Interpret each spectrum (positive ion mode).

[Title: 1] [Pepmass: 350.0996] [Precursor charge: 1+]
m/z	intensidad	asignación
116.0530	8.9	C5H10NS+
154.0560	19.5	C7H10N2S+•
160.0759	2.2
258.1064	2.5
284.0855	6.1	C15H14N3OS+ (CH6OS lost)
286.1010	100.0	C15H16N3OS+ (CH4OS lost)
332.0888	10.9	C16H18N3OS2+ (H2O lost)
350.0993	36.6	C16H20N3O2S2+ (precursor)
//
C16H20N3O2S2+; most likely C16H19N3O2S2 as [M+H]+. No structure assigned. Retention time: 84 s. Collision energy 30.

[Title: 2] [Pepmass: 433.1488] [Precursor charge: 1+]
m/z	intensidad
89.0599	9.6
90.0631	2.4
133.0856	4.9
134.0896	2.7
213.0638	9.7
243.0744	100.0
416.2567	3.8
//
Ranked ion formulas (unconfirmed): C16H26N4O8P+ (score 0.33, explains 78%). Small ions: 89.0599 C4H9O2+. Retention time: 90 s. Collision energy 30.

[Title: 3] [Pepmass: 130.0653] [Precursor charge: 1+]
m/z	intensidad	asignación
84.0445	1.1
103.0544	3.0	C8H7+ (HCN lost)
130.0653	100.0	C9H8N+ (precursor)
//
Ion formula C9H8N+; adduct and structure open. This scan alone may not settle the call. Retention time: 82 s. Collision energy 30.

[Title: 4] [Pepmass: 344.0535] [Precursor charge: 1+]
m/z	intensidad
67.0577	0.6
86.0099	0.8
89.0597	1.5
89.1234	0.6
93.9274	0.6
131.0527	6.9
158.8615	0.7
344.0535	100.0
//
Ion formula C15H15KNO6+; adduct and structure open. This ion alone may not settle the call. Retention time: 83 s. Collision energy 30.

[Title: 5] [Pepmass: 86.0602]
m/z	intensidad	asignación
58.0655	1.8	C3H8N+ (CO lost)
68.0498	0.8	C4H6N+ (H2O lost)
69.0337	6.4	C4H5O+ (NH3 lost)
86.0601	100.0	C4H8NO+ (precursor)
//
Tentatively 2-Pyrrolidinone, OC1=NCCC1 or a related isomer (C4H7NO, [M+H]+). Retention time: 83 s. Collision energy 30.
Structure candidates, most likely first: 0.33 2-Pyrrolidinone, OC1=NCCC1 as [M+H]+ | 0.05 gamma-Aminobutyric acid, NCCCC(=O)O as [M+H-H2O]+ | 0.62 something else

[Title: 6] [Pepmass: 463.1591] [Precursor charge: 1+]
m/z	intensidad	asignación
243.0742	100.0	C11H12N2NaO3+
//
Ion formula C22H24N4NaO6+; adduct and structure open. This ion alone may not settle the call. Retention time: 88 s. Collision energy 30.

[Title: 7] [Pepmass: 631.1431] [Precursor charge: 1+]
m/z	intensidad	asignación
97.0656	2.9
120.9605	3.4
175.0389	7.1	C10H7O3+
207.0653	63.9	C11H11O4+
351.1075	3.7
369.1169	5.6
407.0742	100.0	C17H20KO9+
472.8341	3.2
631.1411	60.9	C28H32KO14+ (precursor)
//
Tentatively Disinapoyl Hexoside, COc1cc(C=CC(=O)OC2OC(CO)C(O)C(O)C2OC(=O)C=Cc2cc(OC)c(O)c(OC)c2)cc(OC)c1O or a related isomer (C28H32O14, [M+K]+). Retention time: 86 s. Collision energy 30.
Structure candidates for C28H32O14 [M+K]+, most likely first: 0.50 Disinapoyl Hexoside, COc1cc(C=CC(=O)OC2OC(CO)C(O)C(O)C2OC(=O)C=Cc2cc(OC)c(O)c(OC)c2)cc(OC)c1O | 0.09 COc1cc(C=CC(=O)OC2OC(CO)C(O)C(OC(=O)C=Cc3cc(OC)c(O)c(OC)c3)C2O)cc(OC)c1O | 0.04 COc1cc(C=CC(=O)OCC2OC(OC(=O)C=Cc3cc(OC)c(O)c(OC)c3)C(O)C(O)C2O)cc(OC)c1O | 0.37 something else

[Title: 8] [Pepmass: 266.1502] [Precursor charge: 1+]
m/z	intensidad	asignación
162.0551	2.3
176.0708	100.0	C10H10NO2+ (C3H10N2O lost)
204.0658	58.1
213.9166	5.3
213.9409	3.6
221.0922	62.4	C11H13N2O3+ (C2H7N lost)
//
Tentative composition C13H20N3O3+. Retention time: 88 s. Collision energy 30.

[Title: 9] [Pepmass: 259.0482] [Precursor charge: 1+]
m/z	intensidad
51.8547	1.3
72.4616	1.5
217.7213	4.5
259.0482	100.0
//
Ion formula C11H12KN2O3+; adduct and structure open. This ion alone may not settle the call. Retention time: 87 s. Collision energy 30.

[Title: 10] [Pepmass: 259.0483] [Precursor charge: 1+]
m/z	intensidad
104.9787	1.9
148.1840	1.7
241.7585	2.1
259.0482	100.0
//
Ion formula C11H12KN2O3+; adduct and structure open. This ion alone may not settle the call. Retention time: 90 s. Collision energy 30.

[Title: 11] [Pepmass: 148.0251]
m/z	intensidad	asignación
55.0548	5.9	C4H7+ (CH3NS2 lost)
61.0111	62.7	C2H5S+ (C3H5NS lost)
63.0065	5.9
68.0497	100.0	C4H6N+ (CH4S2 lost)
69.0337	9.7
73.9077	5.6
80.9829	22.9	CH5S2+ (C4H5N lost)
103.0380	5.5
135.1367	5.0
148.0251	8.3	C5H10NS2+ (precursor)
//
C5H10NS2+; most likely C5H9NS2 as [M+H]+. No structure assigned. Retention time: 83 s. Collision energy 30.
Structure candidates for C5H9NS2 [M+H]+, most likely first: 0.05 CSSC(C)CC#N (in silico) | 0.05 CSSCCCC#N (in silico) | 0.03 CSSC(C)(C)C#N (in silico) | 0.87 something else

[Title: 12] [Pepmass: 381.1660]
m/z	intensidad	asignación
56.8891	6.4
140.0823	7.3
160.0758	85.4	C10H10NO+
178.0490	7.8
194.1158	11.9
219.8152	10.0
220.8191	5.7
317.1144	100.0	C16H17N2O5+ (C2H8O2 lost)
320.8024	7.0
336.1074	29.1	C16H18NO7+ (C2H7N lost)
363.1021	12.8
//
Tentative composition C18H25N2O7+. This scan alone may not settle the call. Retention time: 84 s. Collision energy 30.

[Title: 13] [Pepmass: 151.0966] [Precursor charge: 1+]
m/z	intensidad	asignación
89.0598	100.0	C4H9O2+ (C2H6O2 lost)
107.0703	3.4
133.0861	2.2
151.0977	2.7	C6H15O4+ (precursor)
//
[M+H]+ of C6H14O4, probably Triethylene glycol, OCCOCCOCCO. Retention time: 87 s. Collision energy 30.
Structure candidates for C6H14O4 [M+H]+, most likely first: 0.73 Triethylene glycol, OCCOCCOCCO | 0.27 something else

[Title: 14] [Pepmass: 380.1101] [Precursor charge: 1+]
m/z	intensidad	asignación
116.0530	4.3	C5H10NS+
154.0561	15.6	C7H10N2S+•
155.0639	2.6
160.0759	8.5	C10H10NO+
162.0552	7.3	C9H8NO2+
176.0709	2.2
288.0803	4.0	C14H14N3O2S+ (C3H8OS lost)
314.0957	5.2	C16H16N3O2S+ (CH6OS lost)
316.1118	100.0	C16H18N3O2S+ (CH4OS lost)
362.0994	13.1	C17H20N3O2S2+ (H2O lost)
380.1101	32.5	C17H22N3O3S2+ (precursor)
//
C17H22N3O3S2+; most likely C17H21N3O3S2 as [M+H]+. No structure assigned. Retention time: 83 s. Collision energy 30.

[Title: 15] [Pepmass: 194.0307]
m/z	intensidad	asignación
54.0469	2.6
56.0499	2.1
68.0496	8.6	C4H6N+
70.0653	77.8	C4H8N+
71.0730	6.1
87.0264	37.2	C4H7S+
96.0445	8.7	C5H6NO+ (CH6OS2 lost)
98.0601	2.5
117.0371	26.6	C5H9OS+ (CH3NOS lost)
130.0323	100.0	C5H8NOS+ (CH4OS lost)
134.0634	5.6	C5H12NOS+ (COS lost)
147.0633	3.5
149.0695	3.7
177.0636	2.5
194.0307	13.4	C6H12NO2S2+ (precursor)
//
Tentative composition C6H12NO2S2+. The spectrum may be mixed. Retention time: 90 s. Collision energy 30.
Structure candidates for C6H11NO2S2 [M+H]+, most likely first: 0.14 C[S+]([O-])C=CCCNC(=O)S (in silico) | 0.86 something else

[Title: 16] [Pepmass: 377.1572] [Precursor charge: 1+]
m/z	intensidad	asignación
216.0883	100.0	C10H10N5O+
345.1309	29.7	C15H17N6O4+ (CH4O lost)
377.1570	46.4	C16H21N6O5+ (precursor)
//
[M+H]+ of C16H20N6O5, probably COC(=O)NC(CCc1c(C)nc2n(C)c3nc[nH]c3c(=O)n12)C(=O)OC. Retention time: 85 s. Collision energy 30.
Structure candidates for C16H20N6O5 [M+H]+, most likely first: 0.74 COC(=O)NC(CCc1c(C)nc2n(C)c3nc[nH]c3c(=O)n12)C(=O)OC | 0.26 something else

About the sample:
Organism: Arabidopsis thaliana
Acquired on: Thermo Q Exactive HF hybrid Orbitrap
Method: HILIC amide, positive mode
Material: plant tissue
Data set: Arabidopsis Nit1 knockout metabolomics
